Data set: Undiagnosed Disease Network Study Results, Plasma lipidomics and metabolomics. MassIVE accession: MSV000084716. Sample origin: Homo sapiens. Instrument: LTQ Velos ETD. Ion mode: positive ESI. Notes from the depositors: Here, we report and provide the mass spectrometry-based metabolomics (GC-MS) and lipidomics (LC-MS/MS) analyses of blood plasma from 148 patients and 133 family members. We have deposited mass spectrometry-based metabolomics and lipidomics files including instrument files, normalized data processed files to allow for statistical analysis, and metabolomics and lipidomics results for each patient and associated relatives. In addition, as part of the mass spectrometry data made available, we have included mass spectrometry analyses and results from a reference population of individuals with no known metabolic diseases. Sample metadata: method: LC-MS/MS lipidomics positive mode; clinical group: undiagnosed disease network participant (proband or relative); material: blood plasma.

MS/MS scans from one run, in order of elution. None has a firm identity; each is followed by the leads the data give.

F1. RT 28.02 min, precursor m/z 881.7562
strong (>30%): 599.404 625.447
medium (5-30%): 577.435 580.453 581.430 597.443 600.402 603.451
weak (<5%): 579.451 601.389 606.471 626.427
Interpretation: The ion is C55H102NaO6+. A better scan would help confirm this. Much of the strong signal is not assigned to this ion.

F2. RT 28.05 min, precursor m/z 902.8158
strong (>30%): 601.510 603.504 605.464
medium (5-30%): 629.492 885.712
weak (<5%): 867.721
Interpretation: Tentative composition C57H108NO6+.

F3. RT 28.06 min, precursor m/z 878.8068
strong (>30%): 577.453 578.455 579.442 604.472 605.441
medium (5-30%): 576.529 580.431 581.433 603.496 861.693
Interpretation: Tentative composition C55H106NO6+. What was isolated is the M+2 isotope of that ion.

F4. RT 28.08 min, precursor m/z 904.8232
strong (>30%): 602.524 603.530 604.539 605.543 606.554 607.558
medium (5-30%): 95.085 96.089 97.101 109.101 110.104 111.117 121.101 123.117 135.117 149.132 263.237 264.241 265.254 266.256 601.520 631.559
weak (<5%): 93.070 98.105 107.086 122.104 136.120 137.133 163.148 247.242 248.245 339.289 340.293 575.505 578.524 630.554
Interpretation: The ion is C57H108NO6+. What was isolated is the M+2 isotope of that ion.

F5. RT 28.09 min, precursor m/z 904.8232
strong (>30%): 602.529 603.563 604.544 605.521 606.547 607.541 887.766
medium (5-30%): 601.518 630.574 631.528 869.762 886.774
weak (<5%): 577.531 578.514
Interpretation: The ion is C57H108NO6+. What was isolated is the M+2 isotope of that ion.

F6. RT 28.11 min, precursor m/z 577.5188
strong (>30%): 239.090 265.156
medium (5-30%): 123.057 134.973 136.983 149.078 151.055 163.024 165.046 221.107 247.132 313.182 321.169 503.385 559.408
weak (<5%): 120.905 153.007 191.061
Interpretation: The ion is C37H69O4+. A better scan would help confirm this. Much of the strong signal is not assigned to this ion.

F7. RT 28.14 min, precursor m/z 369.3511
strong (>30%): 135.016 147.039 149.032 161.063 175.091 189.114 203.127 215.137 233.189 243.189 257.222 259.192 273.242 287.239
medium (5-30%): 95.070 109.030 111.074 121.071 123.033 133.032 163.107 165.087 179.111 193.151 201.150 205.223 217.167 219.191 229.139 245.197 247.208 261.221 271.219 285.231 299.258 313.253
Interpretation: The ion is C27H45+. A better scan would help confirm this. Much of the strong signal is not assigned to this ion.

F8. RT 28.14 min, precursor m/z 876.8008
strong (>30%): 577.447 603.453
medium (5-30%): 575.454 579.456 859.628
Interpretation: Tentative composition C55H106NO6+. A better scan would help confirm this. Much of the strong signal is not assigned to this ion.

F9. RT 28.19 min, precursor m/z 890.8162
strong (>30%): 591.521 [C37H69NO4+•] 603.525 [C38H69NO4+•]
medium (5-30%): 577.508 [C36H67NO4+•] 589.528 617.537 [C39H71NO4+•] 873.771
weak (<5%): 593.529 605.518
Interpretation: Tentative composition C56H108NO6+. A better scan would help confirm this. Confidence 0.83.

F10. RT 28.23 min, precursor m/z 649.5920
strong (>30%): 649.593 [precursor]
medium (5-30%): 95.085 [C7H11+] 109.101 [C8H13+] 123.117 [C9H15+] 135.117 [C10H15+] 149.133 [C11H17+] 301.289 [C22H37+] 319.263 [C21H35O2+] 321.279 [C21H37O2+] 327.305 [C24H39+] 333.279 [C22H37O2+] 341.320 [C25H41+] 347.295 [C23H39O2+] 361.311 [C24H41O2+] 373.311 [C25H41O2+] 387.327 [C26H43O2+] 441.374 [C30H49O2+]
weak (<5%): 107.086 [C8H11+] 111.117 [C8H15+] 121.101 [C9H13+] 137.133 [C10H17+] 147.117 [C11H15+] 151.148 [C11H19+] 163.148 [C12H19+] 175.148 [C13H19+] 177.164 [C13H21+] 189.164 [C14H21+] 203.180 [C15H23+] 219.211 [C16H27+] 307.264 [C20H35O2+] 313.289 [C23H37+] 329.321 [C24H41+] 335.295 [C22H39O2+] 401.342 [C27H45O2+] 415.358 [C28H47O2+] 427.358 [C29H47O2+]
Interpretation: A weak lead: CE 18:2, C45H76O2, [M+H]+. Confidence 0.51.

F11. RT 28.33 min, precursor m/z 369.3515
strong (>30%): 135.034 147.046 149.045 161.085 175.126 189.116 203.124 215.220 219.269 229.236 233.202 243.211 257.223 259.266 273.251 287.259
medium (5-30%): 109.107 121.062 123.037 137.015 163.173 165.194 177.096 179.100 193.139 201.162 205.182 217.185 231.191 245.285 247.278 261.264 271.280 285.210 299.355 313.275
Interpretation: Tentative composition C27H45+. Much of the strong signal is not assigned to this ion.

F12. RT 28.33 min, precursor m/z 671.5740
strong (>30%): 303.230 [C18H32NaO2+] 671.575 [precursor]
medium (5-30%): 147.117 [C11H15+] 369.352 [C27H45+]
weak (<5%): 135.117 161.133 [C12H17+]
Interpretation: A weak lead: CE 18:2, C45H76O2, [M+Na]+. Confidence 0.58.

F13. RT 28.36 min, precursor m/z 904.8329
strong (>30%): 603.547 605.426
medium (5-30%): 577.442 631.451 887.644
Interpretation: Tentative composition C57H110NO6+. Much of the strong signal is not assigned to this ion.

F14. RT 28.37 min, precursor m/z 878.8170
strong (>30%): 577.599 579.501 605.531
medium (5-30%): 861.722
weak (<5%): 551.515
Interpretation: Tentative composition C55H108NO6+.

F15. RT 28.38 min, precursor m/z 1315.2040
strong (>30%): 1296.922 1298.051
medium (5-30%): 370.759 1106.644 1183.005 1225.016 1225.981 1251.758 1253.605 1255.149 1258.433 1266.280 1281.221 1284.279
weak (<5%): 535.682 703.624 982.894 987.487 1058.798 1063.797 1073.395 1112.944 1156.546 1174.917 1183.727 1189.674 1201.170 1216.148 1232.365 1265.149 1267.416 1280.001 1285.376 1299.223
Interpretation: The ion is C90H156NO4+. This ion alone may not settle the call.
